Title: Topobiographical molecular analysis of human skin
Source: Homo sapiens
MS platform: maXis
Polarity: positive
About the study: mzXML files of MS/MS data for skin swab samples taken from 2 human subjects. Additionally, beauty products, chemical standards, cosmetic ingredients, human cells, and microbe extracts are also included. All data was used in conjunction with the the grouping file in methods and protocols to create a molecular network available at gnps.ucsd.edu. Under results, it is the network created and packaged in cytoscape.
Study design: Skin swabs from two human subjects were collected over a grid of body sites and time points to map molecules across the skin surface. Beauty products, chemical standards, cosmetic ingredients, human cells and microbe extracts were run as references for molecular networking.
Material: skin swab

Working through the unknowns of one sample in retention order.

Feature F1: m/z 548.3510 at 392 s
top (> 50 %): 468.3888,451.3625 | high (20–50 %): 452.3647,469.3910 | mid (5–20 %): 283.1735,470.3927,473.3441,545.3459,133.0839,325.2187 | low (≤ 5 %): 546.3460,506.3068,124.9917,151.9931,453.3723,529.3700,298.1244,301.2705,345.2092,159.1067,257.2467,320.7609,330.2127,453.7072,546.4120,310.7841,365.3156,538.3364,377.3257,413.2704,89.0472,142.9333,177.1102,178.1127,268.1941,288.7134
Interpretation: Best ion formula, uncertain: C24H54NO10S+. This scan alone may not settle the call.

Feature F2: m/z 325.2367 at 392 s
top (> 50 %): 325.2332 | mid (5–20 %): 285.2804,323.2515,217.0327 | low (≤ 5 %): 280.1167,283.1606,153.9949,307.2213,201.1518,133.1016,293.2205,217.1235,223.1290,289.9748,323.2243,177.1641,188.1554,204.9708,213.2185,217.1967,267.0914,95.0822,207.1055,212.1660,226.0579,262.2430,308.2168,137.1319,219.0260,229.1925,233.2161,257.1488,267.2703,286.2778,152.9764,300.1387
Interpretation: Best ion formula, uncertain: C17H34NaO4+. This ion alone may not settle the call.

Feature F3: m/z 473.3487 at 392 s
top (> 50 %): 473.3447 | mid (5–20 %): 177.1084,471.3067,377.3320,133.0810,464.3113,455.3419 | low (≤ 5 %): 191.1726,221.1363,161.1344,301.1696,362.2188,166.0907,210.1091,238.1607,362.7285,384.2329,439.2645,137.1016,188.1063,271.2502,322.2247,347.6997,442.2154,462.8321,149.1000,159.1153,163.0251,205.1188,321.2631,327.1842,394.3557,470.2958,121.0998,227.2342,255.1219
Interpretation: Best ion formula, uncertain: C26H49O7+. This scan alone may not settle the call.

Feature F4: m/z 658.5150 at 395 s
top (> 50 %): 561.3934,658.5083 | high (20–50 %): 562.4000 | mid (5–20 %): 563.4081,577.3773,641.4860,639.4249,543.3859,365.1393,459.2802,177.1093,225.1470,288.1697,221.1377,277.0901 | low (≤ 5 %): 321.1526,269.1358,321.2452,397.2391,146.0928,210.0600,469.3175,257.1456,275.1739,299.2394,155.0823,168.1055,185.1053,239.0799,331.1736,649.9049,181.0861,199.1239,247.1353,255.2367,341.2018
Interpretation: Best ion formula, uncertain: C33H72NO11+. This scan alone may not settle the call.

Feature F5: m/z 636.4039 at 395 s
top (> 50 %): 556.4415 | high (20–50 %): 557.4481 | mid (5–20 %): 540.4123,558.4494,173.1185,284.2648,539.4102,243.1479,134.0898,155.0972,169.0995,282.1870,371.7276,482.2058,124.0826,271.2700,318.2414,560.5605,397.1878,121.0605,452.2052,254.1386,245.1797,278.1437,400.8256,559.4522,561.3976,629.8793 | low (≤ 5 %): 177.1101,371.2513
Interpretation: Best ion formula, uncertain: C28H62NO12S+.

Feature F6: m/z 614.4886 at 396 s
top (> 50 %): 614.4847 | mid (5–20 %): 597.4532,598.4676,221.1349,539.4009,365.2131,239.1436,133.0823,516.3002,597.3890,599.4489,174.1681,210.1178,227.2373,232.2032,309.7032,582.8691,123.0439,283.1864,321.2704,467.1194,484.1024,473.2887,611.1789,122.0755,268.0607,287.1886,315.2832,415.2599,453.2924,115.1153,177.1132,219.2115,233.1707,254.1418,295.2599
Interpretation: Best ion formula, uncertain: C31H68NO10+. This scan alone may not settle the call.

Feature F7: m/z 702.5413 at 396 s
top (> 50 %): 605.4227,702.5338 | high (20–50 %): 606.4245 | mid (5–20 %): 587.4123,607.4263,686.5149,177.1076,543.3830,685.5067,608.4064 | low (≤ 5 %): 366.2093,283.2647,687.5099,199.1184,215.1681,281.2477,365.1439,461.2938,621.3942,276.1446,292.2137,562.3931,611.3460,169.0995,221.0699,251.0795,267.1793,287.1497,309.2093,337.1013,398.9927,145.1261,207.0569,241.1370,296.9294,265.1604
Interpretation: Best ion formula, uncertain: C35H76NO12+. This scan alone may not settle the call.

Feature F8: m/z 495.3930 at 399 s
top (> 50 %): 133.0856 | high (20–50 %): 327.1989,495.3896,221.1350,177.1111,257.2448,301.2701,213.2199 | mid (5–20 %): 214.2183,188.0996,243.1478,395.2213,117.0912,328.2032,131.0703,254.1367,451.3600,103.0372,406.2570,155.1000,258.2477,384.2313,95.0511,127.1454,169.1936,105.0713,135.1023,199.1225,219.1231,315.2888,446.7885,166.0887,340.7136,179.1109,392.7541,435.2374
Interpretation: Best ion formula, uncertain: C26H55O8+. Confidence 0.69.
Assigned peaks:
- 103.0372: C4H7O3+
- 117.0912: C6H13O2+
- 131.0703: C6H11O3+
- 133.0856: C6H13O3+
- 135.1023: C6H15O3+
- 169.1936: C12H25+
- 177.1111: C8H17O4+
- 213.2199: C14H29O+
- 219.1231: C10H19O5+
- 221.1350: C10H21O5+
- 257.2448: C16H33O2+
- 301.2701: C18H37O3+
- 315.2888: C19H39O3+
- 327.1989: C14H31O8+
- 451.3600: C24H51O7+ loss of C2H4O
- 495.3896: C26H55O8+ precursor
Candidates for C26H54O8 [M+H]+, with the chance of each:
- Dodecylheptaglycol, CCCCCCCCCCCCOCCOCCOCCOCCOCCOCCOCCO 0.43
- CCCCCCCCCCCCC(O)COCCOCCOCCOCCOCCOCCO 0.04
- other 0.53

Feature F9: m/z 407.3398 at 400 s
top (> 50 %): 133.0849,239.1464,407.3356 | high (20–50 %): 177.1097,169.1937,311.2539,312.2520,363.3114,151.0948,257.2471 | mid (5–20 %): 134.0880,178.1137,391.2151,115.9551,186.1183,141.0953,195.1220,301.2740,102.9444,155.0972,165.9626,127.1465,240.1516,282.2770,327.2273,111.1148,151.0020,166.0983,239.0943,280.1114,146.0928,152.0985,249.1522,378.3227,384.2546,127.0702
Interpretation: Tentatively Laureth-5, CCCCCCCCCCCCOCCOCCOCCOCCOCCO or a related isomer (C22H46O6, [M+H]+). Class: Organooxygen compounds. Confidence 0.58.
Assigned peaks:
- 111.1148: C8H15+
- 127.1465: C9H19+
- 151.0948: C6H15O4+
- 169.1937: C12H25+
- 195.1220: C8H19O5+
- 239.1464: C10H23O6+
- 257.2471: C16H33O2+
- 301.2740: C18H37O3+
- 311.2539: C19H35O3+ loss of C3H12O3
- 363.3114: C20H43O5+ loss of C2H4O
- 407.3356: C22H47O6+ precursor
Candidates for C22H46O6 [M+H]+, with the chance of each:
- Laureth-5, CCCCCCCCCCCCOCCOCCOCCOCCOCCO 0.43
- CCCCCCCCC(C)CCOCCOCCOCCOCCOCCO 0.04
- CCCCCCCCCC(C)COCCOCCOCCOCCOCCO 0.04
- other 0.49

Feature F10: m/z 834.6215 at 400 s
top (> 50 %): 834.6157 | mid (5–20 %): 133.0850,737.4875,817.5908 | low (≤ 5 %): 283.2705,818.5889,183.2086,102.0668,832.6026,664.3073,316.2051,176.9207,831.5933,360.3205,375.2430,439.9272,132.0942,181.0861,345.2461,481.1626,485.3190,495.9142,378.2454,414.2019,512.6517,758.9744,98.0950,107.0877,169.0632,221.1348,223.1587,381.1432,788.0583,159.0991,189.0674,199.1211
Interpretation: Best ion formula, uncertain: C41H88NO15+. This scan alone may not settle the call.

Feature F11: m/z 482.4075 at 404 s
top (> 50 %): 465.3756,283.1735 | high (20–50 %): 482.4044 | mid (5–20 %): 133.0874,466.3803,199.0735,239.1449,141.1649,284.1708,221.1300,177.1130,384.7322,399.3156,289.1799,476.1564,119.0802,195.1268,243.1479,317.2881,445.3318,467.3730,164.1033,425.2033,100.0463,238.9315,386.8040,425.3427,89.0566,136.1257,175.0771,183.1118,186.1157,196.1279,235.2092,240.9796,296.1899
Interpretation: C25H56NO7+; most likely C25H52O7 as [M+NH4]+. No structure assigned. This scan alone may not settle the call. Confidence 0.81.
Assigned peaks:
- 239.1449: C10H23O6+
- 283.1735: C12H27O7+
- 284.1708: C11H26NO7+
- 465.3756: C25H53O7+ loss of NH3
- 482.4044: C25H56NO7+ precursor
Candidates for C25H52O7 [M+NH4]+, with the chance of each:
- CCCCCCCCCCCCCOCCOCCOCCOCCOCCOCCO 0.27
- CC(C)CCCCCCCCCCOCCOCCOCCOCCOCCOCCO 0.12
- other 0.61

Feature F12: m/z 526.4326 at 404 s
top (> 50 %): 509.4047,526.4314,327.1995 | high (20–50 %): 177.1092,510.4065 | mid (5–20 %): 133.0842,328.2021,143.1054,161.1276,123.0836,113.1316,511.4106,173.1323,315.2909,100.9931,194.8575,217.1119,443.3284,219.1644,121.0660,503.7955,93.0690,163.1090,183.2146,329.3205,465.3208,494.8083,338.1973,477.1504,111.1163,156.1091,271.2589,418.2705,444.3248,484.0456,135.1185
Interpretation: C27H60NO8+; most likely C27H56O8 as [M+NH4]+. No structure assigned. This scan alone may not settle the call. Confidence 0.80.
Assigned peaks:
- 93.0690: C7H9+
- 111.1163: C8H15+
- 113.1316: C8H17+
- 143.1054: C8H15O2+
- 163.1090: C11H15O+
- 173.1323: C13H17+
- 271.2589: C17H35O2+
- 327.1995: C14H31O8+
- 509.4047: C27H57O8+ loss of NH3
- 526.4314: C27H60NO8+ precursor
Candidates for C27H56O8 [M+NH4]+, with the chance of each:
- CCCCCCCCCCCCCOCCOCCOCCOCCOCCOCCOCCO 0.16
- CC(C)CCCCCCCCCCOCCOCCOCCOCCOCCOCCOCCO 0.12
- other 0.72

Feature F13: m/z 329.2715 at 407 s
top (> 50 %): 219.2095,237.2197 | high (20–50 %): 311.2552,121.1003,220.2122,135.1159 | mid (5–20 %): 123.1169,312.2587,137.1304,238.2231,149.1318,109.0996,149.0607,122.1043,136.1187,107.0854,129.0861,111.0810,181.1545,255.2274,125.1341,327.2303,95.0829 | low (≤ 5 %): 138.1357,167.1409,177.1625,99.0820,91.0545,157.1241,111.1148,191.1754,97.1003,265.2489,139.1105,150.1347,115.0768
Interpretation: Probably MG 16:1, C19H36O4, as [M+H]+. Confidence 0.75.
Assigned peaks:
- 91.0545: C7H7+
- 107.0854: C8H11+
- 109.0996: C8H13+
- 111.0810: C7H11O+
- 111.1148: C8H15+
- 121.1003: C9H13+
- 123.1169: C9H15+
- 135.1159: C10H15+
- 137.1304: C10H17+
- 149.1318: C11H17+
- 167.1409: C11H19O+
- 177.1625: C13H21+
- 219.2095: C16H27+
- 237.2197: C16H29O+ loss of C3H8O3
- 255.2274: C16H31O2+ loss of C3H6O2
- 311.2552: C19H35O3+ loss of H2O

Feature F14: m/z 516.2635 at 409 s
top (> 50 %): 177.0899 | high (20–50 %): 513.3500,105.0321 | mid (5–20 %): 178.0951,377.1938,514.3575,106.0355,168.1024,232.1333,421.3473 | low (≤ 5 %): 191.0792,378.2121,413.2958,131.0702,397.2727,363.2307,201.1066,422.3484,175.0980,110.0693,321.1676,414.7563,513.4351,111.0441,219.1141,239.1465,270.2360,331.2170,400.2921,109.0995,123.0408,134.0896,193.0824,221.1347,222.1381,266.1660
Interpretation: C28H38NO8+; most likely C28H34O8 as [M+NH4]+. No structure assigned. This scan alone may not settle the call. Confidence 0.72.
Assigned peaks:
- 105.0321: C7H5O+
- 131.0702: C6H11O3+
- 168.1024: C9H14NO2+
- 177.0899: C11H13O2+
- 232.1333: C14H18NO2+
- 363.2307: C25H31O2+
- 377.1938: C21H29O6+
- 378.2121: C17H32NO8+
- 397.2727: C26H37O3+

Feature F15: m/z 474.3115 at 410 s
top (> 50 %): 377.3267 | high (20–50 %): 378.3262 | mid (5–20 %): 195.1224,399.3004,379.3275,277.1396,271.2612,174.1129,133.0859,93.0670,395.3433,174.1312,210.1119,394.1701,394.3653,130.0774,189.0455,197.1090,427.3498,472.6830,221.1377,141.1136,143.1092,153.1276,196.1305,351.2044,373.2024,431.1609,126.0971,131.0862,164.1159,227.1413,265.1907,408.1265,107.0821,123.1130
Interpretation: C21H48NO8S+; most likely C21H44O8S as [M+NH4]+. No structure assigned. This scan alone may not settle the call. Confidence 0.73.
Assigned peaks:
- 131.0862: C10H11+
- 133.0859: C6H13O3+
- 153.1276: C10H17O+
- 174.1129: C8H16NO3+
- 174.1312: C9H20NS+
- 195.1224: C8H19O5+
- 196.1305: C11H18NO2+
- 210.1119: C11H16NO3+
- 221.1377: C10H21O5+
- 227.1413: C16H19O+
- 271.2612: C17H35O2+
- 377.3267: C21H45O5+ loss of H3NO3S
Candidates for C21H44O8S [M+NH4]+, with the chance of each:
- CCCCCCCCCCCCCOCCOCCOCCOCCOS(=O)(=O)O 0.37
- other 0.63

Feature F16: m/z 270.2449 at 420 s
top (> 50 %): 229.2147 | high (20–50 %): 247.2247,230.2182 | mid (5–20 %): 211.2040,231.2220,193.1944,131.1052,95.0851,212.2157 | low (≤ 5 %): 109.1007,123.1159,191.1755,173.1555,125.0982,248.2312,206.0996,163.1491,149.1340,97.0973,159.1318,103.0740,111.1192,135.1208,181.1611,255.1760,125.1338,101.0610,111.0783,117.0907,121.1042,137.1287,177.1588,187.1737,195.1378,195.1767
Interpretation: Best ion formula, uncertain: C16H32NO2+. This scan alone may not settle the call. Confidence 0.69.
Assigned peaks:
- 95.0851: C7H11+
- 109.1007: C8H13+
- 123.1159: C9H15+
- 131.1052: C7H15O2+
- 193.1944: C14H25+ loss of C2H7NO2
- 211.2040: C14H27O+ loss of C2H5NO
- 229.2147: C14H29O2+ loss of C2H3N
